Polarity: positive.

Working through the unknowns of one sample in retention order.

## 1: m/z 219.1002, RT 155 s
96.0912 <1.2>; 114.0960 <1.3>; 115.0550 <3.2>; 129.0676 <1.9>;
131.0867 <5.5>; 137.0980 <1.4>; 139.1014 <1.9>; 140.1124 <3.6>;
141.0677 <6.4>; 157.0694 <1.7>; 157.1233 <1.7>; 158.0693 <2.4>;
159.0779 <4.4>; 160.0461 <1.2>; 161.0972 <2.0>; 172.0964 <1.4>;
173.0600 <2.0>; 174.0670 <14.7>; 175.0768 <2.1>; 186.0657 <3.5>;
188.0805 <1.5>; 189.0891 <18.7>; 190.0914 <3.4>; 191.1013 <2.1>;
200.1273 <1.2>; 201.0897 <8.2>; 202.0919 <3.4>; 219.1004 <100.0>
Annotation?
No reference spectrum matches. No confident formula. Mass differences fit H2O to 201.0897, CH2O to 189.0891, C2H4O2 to 159.0779.

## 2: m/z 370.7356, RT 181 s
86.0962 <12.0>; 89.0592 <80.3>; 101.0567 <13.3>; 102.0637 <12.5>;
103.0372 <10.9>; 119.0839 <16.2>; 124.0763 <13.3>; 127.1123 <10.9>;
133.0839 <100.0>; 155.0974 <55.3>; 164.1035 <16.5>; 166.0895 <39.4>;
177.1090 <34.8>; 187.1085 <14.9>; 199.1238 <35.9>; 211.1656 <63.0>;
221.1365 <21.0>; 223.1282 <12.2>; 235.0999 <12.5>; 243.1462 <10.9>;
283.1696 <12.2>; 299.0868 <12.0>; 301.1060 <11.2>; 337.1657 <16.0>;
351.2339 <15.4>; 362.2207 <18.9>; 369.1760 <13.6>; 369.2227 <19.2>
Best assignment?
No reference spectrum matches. No confident formula. Small ions: 127.1123 C8H15O+, 89.0592 C4H9O2+, 86.0962 C5H12N+.

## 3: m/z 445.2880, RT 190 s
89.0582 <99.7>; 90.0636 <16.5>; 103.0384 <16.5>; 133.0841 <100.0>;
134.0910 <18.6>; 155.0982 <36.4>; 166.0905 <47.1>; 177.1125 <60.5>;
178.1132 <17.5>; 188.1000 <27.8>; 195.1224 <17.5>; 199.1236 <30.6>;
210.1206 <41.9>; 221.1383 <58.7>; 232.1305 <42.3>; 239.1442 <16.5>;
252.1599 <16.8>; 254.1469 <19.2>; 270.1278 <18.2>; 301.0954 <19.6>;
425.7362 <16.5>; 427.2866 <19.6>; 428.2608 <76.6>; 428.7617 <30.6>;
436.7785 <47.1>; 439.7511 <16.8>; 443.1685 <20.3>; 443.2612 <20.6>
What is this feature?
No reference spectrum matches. No confident formula. Mass differences fit NH3 to 428.2608. Small ions: 103.0384 C4H7O3+.

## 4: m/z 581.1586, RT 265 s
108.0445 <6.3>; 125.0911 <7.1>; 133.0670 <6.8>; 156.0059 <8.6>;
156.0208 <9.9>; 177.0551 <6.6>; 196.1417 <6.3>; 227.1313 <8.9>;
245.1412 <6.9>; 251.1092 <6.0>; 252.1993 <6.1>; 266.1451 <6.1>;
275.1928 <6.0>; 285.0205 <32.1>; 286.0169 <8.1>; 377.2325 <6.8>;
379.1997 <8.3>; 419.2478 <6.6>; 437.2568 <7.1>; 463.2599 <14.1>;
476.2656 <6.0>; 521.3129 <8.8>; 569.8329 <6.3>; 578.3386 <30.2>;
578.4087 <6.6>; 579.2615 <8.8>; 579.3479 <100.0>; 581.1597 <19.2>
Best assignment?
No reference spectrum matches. No confident formula. Small ions: 108.0445 C6H6NO+.

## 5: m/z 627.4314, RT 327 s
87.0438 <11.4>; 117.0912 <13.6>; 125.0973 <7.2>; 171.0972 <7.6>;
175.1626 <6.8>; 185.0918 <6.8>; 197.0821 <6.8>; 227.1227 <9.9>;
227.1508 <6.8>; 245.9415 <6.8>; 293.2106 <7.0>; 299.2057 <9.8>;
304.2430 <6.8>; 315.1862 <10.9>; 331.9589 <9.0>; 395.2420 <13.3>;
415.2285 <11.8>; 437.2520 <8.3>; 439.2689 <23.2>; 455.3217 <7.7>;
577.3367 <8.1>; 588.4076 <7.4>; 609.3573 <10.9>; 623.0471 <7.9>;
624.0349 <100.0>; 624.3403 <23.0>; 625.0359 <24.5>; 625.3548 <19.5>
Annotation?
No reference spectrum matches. No confident formula. Small ions: 117.0912 C6H13O2+, 87.0438 C4H7O2+.

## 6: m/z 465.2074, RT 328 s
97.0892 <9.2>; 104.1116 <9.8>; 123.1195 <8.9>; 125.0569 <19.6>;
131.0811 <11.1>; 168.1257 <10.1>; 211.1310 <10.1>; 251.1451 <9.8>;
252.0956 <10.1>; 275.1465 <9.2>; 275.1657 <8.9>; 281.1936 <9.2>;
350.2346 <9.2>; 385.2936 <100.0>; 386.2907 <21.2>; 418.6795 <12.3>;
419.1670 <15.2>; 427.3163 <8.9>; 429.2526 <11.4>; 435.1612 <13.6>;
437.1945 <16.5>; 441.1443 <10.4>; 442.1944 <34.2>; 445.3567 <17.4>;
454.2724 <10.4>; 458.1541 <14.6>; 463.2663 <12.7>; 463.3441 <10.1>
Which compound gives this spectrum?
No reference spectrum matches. No confident formula. Small ions: 131.0811 C5H11N2O2+.

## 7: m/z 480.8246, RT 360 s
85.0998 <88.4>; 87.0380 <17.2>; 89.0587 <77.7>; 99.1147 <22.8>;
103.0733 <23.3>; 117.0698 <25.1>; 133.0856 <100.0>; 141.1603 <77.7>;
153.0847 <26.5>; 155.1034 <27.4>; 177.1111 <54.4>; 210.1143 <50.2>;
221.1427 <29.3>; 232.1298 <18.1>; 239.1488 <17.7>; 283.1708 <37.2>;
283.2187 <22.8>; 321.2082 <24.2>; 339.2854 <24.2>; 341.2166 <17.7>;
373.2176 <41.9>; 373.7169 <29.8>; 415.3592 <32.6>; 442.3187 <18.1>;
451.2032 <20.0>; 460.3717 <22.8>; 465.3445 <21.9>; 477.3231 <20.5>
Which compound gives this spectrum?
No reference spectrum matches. No confident formula. Small ions: 133.0856 C6H13O3+, 117.0698 C9H9+.

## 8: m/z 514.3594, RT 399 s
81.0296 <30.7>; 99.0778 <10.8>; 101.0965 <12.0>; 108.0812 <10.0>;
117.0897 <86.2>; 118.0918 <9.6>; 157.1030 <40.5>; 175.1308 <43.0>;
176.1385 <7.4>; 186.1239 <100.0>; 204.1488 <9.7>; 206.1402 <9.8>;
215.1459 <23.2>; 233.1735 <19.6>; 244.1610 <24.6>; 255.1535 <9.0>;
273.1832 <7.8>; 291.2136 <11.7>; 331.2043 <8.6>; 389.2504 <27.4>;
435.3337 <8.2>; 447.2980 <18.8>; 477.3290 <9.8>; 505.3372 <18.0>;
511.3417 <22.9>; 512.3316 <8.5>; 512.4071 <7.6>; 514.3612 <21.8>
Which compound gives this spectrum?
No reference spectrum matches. No confident formula. Small ions: 108.0812 C7H10N+, 101.0965 C6H13O+.

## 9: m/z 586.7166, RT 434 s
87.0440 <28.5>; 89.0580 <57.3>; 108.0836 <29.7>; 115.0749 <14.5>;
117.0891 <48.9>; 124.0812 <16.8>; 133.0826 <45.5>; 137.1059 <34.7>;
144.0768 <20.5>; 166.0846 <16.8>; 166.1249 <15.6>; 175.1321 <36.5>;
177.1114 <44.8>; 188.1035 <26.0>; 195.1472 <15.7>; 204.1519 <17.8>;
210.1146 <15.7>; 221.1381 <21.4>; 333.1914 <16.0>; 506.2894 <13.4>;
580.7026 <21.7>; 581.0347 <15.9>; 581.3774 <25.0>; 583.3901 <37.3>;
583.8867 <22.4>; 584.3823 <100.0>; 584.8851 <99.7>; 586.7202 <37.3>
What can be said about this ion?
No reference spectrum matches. No confident formula. Small ions: 87.0440 C4H7O2+.

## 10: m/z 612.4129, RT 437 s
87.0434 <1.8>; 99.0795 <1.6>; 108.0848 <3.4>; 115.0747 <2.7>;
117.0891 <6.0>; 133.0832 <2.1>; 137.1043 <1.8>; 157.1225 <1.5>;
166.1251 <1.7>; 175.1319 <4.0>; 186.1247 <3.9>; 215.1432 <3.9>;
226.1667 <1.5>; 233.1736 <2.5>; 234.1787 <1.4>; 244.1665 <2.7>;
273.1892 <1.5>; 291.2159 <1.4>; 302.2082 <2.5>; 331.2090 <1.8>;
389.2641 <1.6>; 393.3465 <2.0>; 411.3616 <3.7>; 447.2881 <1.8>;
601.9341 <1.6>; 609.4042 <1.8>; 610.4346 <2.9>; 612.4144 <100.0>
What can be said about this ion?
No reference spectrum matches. No confident formula. Small ions: 157.1225 C9H17O2+, 87.0434 C4H7O2+.

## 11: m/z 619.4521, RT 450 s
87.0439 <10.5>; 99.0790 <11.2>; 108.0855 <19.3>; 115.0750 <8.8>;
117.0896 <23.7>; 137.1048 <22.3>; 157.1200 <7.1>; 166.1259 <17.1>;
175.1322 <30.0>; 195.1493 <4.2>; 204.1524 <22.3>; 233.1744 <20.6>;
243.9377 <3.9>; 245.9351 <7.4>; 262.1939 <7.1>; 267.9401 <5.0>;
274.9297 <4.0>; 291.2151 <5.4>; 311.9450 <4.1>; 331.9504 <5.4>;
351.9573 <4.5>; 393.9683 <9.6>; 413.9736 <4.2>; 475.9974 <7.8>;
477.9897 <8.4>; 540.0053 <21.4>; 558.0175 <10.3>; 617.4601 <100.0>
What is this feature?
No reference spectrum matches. No confident formula. Small ions: 115.0750 C6H11O2+, 87.0439 C4H7O2+.

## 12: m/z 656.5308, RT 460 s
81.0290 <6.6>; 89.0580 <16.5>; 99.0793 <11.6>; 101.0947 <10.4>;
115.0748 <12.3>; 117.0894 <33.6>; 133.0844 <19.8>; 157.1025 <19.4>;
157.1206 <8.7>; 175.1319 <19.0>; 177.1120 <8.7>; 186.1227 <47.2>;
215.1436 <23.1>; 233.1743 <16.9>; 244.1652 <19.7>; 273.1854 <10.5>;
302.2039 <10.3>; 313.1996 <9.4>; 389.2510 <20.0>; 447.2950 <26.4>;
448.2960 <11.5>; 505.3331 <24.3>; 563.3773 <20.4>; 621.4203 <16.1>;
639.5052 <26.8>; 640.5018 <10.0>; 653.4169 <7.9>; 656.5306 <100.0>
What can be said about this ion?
Best ion formula, uncertain: C34H74NO10+. A better scan would help confirm this.

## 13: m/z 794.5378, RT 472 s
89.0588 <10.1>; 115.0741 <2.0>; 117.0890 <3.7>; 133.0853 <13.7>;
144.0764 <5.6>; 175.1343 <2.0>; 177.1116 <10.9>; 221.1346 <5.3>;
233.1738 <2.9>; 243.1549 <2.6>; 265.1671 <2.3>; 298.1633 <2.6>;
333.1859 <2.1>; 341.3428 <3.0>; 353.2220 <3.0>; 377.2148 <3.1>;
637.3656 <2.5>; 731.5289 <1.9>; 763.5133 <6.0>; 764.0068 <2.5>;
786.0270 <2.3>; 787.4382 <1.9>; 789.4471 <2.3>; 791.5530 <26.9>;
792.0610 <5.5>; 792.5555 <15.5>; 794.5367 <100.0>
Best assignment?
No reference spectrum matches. No confident formula. Small ions: 144.0764 C5H10N3O2+, 89.0588 C4H9O2+.

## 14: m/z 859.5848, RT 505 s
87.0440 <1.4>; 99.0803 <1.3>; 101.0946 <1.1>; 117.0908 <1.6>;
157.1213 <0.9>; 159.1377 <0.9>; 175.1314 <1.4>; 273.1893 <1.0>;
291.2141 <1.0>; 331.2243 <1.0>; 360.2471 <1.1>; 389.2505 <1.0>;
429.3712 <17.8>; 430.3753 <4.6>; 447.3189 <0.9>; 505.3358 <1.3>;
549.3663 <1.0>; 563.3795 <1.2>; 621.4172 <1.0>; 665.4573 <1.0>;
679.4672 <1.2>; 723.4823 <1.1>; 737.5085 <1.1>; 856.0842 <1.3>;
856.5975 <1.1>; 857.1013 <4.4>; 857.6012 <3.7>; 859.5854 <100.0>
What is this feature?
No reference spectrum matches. No confident formula. Small ions: 159.1377 C9H19O2+, 117.0908 C6H13O2+, 99.0803 C6H11O+, 87.0440 C4H7O2+.

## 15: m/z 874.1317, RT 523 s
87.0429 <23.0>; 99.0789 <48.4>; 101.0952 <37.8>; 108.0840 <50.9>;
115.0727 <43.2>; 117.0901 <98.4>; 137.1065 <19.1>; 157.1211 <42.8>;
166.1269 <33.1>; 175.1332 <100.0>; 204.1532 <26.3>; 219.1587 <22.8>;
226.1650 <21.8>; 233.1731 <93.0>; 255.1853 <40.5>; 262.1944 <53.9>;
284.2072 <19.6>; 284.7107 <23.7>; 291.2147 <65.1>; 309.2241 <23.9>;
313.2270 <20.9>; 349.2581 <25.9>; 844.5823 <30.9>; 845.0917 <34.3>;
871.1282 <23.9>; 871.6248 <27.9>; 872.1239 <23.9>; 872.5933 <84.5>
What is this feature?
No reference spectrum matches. No confident formula. Small ions: 137.1065 C8H13N2+.

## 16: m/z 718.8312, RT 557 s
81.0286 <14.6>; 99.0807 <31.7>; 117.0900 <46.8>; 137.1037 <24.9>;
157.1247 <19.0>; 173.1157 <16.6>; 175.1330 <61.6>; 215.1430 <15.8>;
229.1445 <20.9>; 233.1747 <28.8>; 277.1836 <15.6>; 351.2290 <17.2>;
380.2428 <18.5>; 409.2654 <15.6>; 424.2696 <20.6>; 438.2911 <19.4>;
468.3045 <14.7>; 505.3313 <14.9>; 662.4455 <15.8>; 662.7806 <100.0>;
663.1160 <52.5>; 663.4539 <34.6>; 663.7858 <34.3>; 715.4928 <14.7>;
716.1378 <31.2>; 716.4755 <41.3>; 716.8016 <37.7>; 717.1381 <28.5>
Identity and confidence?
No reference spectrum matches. No confident formula. Small ions: 99.0807 C6H11O+.

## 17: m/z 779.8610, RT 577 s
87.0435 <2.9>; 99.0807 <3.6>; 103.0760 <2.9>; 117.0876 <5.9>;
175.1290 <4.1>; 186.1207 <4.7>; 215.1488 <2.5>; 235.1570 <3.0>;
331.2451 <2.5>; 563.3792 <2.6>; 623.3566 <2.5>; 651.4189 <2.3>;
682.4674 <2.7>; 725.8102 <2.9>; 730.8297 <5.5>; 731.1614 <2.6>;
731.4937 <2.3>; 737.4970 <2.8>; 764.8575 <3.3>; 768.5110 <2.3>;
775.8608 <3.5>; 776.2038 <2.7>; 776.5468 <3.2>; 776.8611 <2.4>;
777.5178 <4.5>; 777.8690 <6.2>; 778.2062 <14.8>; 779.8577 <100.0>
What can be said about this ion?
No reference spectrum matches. No confident formula. Small ions: 99.0807 C6H11O+, 87.0435 C4H7O2+.

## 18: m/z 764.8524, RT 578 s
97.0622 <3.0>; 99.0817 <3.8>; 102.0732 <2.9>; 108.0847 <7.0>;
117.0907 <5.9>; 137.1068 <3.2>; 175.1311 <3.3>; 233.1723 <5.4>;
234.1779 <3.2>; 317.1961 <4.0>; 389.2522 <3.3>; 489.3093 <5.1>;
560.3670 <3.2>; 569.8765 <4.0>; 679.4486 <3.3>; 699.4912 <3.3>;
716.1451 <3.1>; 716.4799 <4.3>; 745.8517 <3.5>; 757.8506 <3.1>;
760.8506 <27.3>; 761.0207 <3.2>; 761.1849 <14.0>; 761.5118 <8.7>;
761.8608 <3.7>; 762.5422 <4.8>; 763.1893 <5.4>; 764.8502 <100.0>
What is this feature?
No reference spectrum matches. No confident formula. Small ions: 137.1068 C8H13N2+, 117.0907 C6H13O2+.

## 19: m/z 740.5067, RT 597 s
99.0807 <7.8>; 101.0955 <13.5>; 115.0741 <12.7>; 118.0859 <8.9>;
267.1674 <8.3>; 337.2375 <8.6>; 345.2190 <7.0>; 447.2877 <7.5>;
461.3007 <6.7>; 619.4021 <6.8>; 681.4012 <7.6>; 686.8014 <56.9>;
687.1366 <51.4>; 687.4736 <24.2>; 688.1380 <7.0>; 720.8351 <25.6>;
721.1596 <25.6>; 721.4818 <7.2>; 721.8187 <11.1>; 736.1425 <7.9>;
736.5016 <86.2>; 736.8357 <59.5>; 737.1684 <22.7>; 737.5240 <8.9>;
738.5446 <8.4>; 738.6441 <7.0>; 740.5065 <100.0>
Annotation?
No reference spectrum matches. No confident formula. Small ions: 118.0859 C5H12NO2+, 99.0807 C6H11O+.
